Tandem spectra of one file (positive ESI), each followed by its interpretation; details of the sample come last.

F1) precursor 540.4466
- large [>30%]: 89.0598 133.0859
- medium [10-30%]: 85.1013 [C6H13+] 177.1122 200.9521 327.2011 [C14H31O8+] 523.4201 [C28H59O8+]
- small [<10%]: 83.0856 [C6H11+] 87.0441 97.1012 [C7H13+] 107.0705 111.1170 117.0909 [C6H13O2+] 221.1389 283.1745 285.2785 [C18H37O2+] 329.3048 447.3469
Annotation: [M+NH4]+ of C28H58O8; a weak lead is CCCCCCCCCCCCCCOCCOCCOCCOCCOCCOCCOCCO or something close to it. (p = 0.52). Retention 6.4 min.
Possible structures for C28H58O8 [M+NH4]+ (probability): CCCCCCCCCCCCCCOCCOCCOCCOCCOCCOCCOCCO, p=52%; not listed, p=48%

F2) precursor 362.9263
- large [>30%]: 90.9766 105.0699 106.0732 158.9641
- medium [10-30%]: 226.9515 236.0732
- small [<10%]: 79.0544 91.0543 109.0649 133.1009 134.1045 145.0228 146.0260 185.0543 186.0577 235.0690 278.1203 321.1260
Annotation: Probably not a sample metabolite as such: salt cluster ion, C5H5O10Na6+. (p = 0.88). Retention 6.4 min.

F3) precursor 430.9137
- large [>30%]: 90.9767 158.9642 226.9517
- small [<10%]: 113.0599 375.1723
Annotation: Probably not a sample metabolite as such: salt cluster ion, C6H6O12Na7+. (p = 0.84). Retention 6.4 min.

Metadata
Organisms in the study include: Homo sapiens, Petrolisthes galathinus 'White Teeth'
MS platform: Q Exactive
Preparation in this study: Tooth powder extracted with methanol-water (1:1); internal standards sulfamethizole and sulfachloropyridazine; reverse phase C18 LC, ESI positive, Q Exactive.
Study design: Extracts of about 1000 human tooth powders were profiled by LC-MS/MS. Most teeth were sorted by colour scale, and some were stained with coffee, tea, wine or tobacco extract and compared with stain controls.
Run details: method: C18 reverse phase, ESI positive, Q Exactive; extract: methanol-water (1:1)
Data set: phase2 1000 teeth
